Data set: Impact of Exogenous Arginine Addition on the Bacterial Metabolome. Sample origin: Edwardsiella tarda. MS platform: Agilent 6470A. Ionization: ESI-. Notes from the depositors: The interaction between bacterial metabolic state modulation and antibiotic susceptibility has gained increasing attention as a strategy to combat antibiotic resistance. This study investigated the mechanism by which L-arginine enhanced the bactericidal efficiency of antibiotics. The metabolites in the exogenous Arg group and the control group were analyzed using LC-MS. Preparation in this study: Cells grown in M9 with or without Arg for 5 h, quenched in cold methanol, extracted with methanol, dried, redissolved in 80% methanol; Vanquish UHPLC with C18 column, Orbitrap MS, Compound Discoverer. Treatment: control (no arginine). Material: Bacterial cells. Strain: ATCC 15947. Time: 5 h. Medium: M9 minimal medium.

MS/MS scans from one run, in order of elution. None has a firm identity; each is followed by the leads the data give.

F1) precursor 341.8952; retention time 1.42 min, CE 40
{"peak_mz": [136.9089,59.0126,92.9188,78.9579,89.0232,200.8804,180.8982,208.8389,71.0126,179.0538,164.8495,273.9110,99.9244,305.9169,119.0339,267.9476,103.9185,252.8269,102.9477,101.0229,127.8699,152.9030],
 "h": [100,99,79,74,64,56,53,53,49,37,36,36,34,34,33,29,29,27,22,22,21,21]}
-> Likely inorganic or metal-containing ion.

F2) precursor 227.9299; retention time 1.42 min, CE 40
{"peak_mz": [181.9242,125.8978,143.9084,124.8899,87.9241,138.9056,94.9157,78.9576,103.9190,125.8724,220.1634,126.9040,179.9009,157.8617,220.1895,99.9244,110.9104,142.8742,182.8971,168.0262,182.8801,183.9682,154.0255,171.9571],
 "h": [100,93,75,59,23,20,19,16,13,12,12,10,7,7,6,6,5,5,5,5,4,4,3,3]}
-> Likely inorganic or metal-containing ion. The spectrum may be mixed.

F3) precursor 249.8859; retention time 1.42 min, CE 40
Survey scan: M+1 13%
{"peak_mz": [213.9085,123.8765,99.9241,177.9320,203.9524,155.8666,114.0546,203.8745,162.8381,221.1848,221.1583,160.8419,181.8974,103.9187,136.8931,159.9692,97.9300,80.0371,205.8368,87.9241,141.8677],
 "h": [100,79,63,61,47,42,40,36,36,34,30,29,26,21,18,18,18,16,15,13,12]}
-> Likely inorganic or metal-containing ion.

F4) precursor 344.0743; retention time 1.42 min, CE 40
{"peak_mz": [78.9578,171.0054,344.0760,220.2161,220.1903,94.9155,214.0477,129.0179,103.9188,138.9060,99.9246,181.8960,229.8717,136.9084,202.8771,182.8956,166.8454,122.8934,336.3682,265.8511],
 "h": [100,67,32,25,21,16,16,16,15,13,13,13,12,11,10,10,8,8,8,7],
 "ion": ["CClO2-","C4H8ClO5- (C7H11NO4 lost)","C11H19ClNO9- (precursor)","","","","C6H13ClNO5- (C5H6O4 lost)","C5H5O4-","","","","","","","","","","","",""]}
-> Best ion formula, uncertain: C11H19ClNO9-. This ion alone may not settle the call. The spectrum may be mixed.

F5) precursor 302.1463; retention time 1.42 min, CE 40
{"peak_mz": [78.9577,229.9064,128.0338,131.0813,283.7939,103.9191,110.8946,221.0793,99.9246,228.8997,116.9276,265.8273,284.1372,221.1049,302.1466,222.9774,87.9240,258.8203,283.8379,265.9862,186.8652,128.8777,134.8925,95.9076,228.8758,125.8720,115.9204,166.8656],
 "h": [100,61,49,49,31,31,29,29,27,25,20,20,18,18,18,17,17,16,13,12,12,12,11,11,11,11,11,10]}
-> No formula scored well. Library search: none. The spectrum may be mixed.

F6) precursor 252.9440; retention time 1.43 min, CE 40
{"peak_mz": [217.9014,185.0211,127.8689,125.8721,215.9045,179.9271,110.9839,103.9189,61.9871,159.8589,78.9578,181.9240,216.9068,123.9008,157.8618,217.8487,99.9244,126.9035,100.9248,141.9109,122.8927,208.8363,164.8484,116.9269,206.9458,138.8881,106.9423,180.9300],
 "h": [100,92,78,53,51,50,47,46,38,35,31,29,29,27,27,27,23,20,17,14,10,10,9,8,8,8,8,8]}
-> Likely inorganic or metal-containing ion. The spectrum may be mixed.

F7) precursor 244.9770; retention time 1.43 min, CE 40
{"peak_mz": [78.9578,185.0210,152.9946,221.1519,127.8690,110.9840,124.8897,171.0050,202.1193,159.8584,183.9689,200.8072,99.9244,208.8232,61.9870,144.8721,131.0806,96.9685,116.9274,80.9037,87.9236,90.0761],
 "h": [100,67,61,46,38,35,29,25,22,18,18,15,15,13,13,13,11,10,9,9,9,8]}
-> Likely inorganic or metal-containing ion. The spectrum may be mixed.

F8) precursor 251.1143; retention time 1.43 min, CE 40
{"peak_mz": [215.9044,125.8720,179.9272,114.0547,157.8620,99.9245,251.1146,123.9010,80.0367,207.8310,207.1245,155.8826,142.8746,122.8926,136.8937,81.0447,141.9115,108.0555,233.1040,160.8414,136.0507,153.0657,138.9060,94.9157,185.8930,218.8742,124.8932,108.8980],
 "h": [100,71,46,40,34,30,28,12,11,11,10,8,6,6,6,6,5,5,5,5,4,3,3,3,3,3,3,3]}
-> No formula scored well. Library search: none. The spectrum may be mixed.

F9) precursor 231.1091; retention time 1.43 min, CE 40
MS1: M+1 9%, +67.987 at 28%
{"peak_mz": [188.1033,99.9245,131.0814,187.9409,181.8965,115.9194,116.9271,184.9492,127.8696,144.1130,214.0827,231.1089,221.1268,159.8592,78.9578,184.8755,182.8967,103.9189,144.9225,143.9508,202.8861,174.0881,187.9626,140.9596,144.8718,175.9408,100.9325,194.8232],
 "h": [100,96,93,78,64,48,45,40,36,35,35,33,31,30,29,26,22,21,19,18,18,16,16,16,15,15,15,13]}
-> Best ion formula, uncertain: C8H15N4O4-. Much of the strong signal is not assigned to this ion.

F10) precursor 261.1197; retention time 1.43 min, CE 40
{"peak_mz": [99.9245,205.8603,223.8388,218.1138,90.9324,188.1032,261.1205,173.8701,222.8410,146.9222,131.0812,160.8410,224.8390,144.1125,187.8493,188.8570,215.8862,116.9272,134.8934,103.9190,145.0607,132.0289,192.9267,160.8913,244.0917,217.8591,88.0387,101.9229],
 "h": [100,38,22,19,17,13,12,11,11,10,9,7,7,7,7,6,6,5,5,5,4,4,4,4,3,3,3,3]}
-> No formula scored well. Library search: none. The spectrum may be mixed.

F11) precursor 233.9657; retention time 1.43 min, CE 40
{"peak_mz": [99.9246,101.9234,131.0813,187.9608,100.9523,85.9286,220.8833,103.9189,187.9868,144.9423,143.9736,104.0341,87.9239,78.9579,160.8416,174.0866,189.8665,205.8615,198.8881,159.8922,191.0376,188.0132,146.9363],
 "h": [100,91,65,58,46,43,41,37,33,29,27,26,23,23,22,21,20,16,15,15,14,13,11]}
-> Likely inorganic or metal-containing ion. The spectrum may be mixed.

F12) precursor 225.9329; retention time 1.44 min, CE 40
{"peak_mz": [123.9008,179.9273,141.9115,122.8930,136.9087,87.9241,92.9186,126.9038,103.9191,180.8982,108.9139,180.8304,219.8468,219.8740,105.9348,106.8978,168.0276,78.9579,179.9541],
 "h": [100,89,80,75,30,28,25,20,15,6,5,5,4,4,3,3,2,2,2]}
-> Likely inorganic or metal-containing ion. The spectrum may be mixed.

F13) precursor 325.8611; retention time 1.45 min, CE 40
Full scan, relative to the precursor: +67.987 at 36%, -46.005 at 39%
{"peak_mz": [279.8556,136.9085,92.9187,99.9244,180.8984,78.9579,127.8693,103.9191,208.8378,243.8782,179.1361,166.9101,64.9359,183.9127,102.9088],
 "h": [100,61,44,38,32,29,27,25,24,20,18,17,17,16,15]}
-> Likely inorganic or metal-containing ion.

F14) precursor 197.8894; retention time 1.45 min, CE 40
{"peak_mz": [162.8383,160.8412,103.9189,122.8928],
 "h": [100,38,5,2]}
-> Likely inorganic or metal-containing ion. The spectrum may be mixed.

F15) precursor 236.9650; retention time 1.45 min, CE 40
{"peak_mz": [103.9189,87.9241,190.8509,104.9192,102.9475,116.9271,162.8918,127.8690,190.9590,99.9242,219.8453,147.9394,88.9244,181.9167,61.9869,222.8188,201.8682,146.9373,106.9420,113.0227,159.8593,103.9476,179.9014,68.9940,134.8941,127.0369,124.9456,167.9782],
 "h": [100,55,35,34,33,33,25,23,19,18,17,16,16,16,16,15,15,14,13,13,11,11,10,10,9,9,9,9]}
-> Likely inorganic or metal-containing ion. The spectrum may be mixed.

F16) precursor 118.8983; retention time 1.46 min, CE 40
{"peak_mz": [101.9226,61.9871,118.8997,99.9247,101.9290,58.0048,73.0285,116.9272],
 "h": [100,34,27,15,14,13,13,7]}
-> Likely inorganic or metal-containing ion. The spectrum may be mixed.

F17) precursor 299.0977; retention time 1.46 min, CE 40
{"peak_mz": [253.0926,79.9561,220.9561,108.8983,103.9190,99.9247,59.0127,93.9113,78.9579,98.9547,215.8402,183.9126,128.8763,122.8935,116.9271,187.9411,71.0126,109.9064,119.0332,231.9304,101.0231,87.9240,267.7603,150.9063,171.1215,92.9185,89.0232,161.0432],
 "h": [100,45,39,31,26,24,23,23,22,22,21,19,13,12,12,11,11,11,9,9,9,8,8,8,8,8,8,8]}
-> Best ion formula, uncertain: C10H19O10-. The spectrum may be mixed.

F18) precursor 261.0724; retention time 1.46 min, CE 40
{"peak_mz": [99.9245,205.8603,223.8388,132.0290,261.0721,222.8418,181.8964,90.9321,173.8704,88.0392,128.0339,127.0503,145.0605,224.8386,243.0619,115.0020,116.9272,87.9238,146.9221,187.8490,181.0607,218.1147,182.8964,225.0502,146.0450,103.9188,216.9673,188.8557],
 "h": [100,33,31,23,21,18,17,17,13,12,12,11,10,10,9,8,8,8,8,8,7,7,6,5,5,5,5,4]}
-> Best ion formula, uncertain: C9H13N2O7-. Much of the strong signal is not assigned to this ion. The spectrum may be mixed.

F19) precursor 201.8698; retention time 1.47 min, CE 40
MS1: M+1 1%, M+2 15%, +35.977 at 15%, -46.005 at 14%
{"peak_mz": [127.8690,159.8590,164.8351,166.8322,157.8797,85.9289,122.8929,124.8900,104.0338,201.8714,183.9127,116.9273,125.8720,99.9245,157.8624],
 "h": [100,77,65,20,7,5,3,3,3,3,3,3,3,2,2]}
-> Likely inorganic or metal-containing ion.
